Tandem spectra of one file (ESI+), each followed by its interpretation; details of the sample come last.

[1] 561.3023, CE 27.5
peaks = [(56.0502, 61, "C3H6N+"), (67.0550, 79, "C5H7+"), (69.0846, 45), (84.0450, 1000, "C4H6NO+"), (86.0970, 76, "C5H12N+"), (93.0703, 65, "C7H9+"), (102.0551, 321, "C4H8NO2+"), (121.1015, 109, "C9H13+"), (130.0500, 279, "C5H8NO3+"), (148.0608, 137, "C5H10NO4+"), (198.0501, 57), (249.1855, 162, "C16H25O2+"), (291.9550, 59), (396.2352, 108), (397.9153, 64), (426.8575, 61), (529.1407, 77)]
Ion formula probably C26H45N2O11+. Class: Carboxylic acids and derivatives.

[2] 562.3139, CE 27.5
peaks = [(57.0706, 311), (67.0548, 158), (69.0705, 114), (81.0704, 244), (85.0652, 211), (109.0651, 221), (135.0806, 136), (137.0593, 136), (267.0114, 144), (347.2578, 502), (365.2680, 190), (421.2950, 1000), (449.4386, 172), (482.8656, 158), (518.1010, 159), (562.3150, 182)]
Mass differences fit C2H8NO4P to 421.2950. Small ions: 135.0806 C9H11O+, 109.0651 C7H9O+, 85.0652 C5H9O+, 81.0704 C6H9+, 69.0705 C5H9+, 67.0548 C5H7+. Formula: undetermined. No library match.

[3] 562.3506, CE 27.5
peaks = [(60.0814, 183, "C3H10N+"), (86.0969, 609, "C5H12N+"), (104.1074, 1000, "C5H14NO+"), (125.0000, 248, "C2H6O4P+"), (184.0735, 698, "C5H15NO4P+"), (219.2335, 71), (243.0298, 72), (430.1127, 89), (506.9593, 73), (562.3499, 173, "C28H53NO8P+ precursor")]
Likely the lipid PC 20:2 (C28H52NO8P, [M+H]+).

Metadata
Organism listed for the study: Physcomitrium patens
Acquired on: Q Exactive
Dataset: Reference metabolome of Physcomitrium patens, several tissues, redundant spectra removed
